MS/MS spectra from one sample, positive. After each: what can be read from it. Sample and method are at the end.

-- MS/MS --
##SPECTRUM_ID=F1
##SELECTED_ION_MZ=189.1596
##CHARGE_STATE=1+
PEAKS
[60.0809, 30][C3H10N+]  [72.0807, 11][C4H10N+]  [84.0807, 58][C5H10N+]  [84.9596, 100]
[88.9524, 7]  [103.9619, 3]  [125.9861, 20]  [130.0861, 80][C6H12NO2+ loss of C3H9N]
[144.1378, 5][C8H18NO+ loss of CH3NO]  [149.0229, 4]  [189.1595, 50][C9H21N2O2+ (precursor)]
Result: The ion is C9H21N2O2+. Likely class: Carboxylic acids and derivatives. Confidence 1.00. Observed at 1.2 min.

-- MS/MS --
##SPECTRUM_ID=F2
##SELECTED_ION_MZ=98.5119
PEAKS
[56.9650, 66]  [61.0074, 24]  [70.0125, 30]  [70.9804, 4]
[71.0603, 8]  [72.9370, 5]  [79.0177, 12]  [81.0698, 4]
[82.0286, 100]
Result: No annotation. Observed at 1.2 min.

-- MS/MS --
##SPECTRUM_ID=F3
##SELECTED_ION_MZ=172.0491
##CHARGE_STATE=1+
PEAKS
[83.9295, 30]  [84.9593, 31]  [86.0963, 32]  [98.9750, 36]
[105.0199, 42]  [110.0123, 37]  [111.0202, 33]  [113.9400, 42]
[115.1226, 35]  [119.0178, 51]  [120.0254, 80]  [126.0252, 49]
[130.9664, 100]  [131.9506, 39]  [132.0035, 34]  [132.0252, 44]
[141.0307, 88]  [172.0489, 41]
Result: Unknown. Observed at 1.3 min.

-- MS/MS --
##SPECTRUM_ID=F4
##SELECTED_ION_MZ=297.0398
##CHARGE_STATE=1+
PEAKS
[114.9476, 11]  [118.0860, 10]  [121.0074, 32]  [128.9637, 7]
[132.9577, 9]  [133.0073, 8]  [145.0076, 36]  [159.0231, 43]
[171.0226, 68]  [173.9614, 8]  [177.0334, 9]  [185.9611, 9]
[189.0341, 25]  [206.9947, 10]  [207.0438, 42]  [225.0545, 100][C14H9O3+ loss of C2O3]
[237.0056, 23]  [281.0505, 9]
Result: Tentative composition C16H9O6+. Confidence 0.54. Observed at 1.3 min.

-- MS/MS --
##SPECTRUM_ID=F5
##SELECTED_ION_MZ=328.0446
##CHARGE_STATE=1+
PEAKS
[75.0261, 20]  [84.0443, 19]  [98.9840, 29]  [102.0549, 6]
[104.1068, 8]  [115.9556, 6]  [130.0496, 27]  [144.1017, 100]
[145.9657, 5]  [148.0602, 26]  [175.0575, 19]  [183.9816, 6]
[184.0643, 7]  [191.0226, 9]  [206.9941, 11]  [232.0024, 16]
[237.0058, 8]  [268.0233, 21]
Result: Neutral losses: C2H4O2 to 268.0233. Fragments with one fitting formula: 144.1017 C7H14NO2+, 130.0496 C5H8NO3+, 104.1068 C5H14NO+, 102.0549 C4H8NO2+, 84.0443 C4H6NO+. Observed at 1.3 min.

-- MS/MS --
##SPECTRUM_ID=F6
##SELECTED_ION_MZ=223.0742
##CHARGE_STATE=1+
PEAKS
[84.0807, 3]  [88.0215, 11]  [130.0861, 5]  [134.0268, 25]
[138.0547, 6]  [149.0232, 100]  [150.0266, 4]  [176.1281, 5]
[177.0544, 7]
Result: Tentative composition C7H15N2O4S+. This spectrum alone may not be enough to confirm it. Much of the strong signal is not assigned to this ion. Observed at 1.3 min.

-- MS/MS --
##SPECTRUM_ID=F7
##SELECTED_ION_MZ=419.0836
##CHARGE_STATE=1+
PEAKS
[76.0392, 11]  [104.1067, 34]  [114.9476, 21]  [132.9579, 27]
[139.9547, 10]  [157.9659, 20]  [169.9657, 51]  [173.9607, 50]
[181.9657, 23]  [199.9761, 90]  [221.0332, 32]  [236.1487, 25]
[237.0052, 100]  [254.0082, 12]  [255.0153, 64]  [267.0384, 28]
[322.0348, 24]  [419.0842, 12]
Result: Probably not a sample metabolite as such: iron adduct ion, FeC12H27O12+. Confidence 0.80. Observed at 1.3 min.

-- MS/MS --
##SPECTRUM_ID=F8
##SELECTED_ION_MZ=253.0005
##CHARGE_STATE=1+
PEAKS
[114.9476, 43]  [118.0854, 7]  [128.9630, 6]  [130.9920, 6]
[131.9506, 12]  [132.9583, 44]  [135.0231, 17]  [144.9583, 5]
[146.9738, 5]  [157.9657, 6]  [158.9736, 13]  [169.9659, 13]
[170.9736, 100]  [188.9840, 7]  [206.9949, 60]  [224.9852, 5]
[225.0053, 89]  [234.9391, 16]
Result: Neutral losses: CO to 225.0053, CH2O2 to 206.9949. Observed at 1.3 min.

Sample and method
Organisms in the study include: Aspergillaceae sp., Meruliaceae sp.
Mass spectrometer: Q Exactive Plus
Study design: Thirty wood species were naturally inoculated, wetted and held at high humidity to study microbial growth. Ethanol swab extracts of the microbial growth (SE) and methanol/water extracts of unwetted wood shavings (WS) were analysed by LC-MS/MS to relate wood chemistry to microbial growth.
Extract: ethanol swab extract
Method: reverse phase LC-MS/MS, Q Exactive Plus
Material: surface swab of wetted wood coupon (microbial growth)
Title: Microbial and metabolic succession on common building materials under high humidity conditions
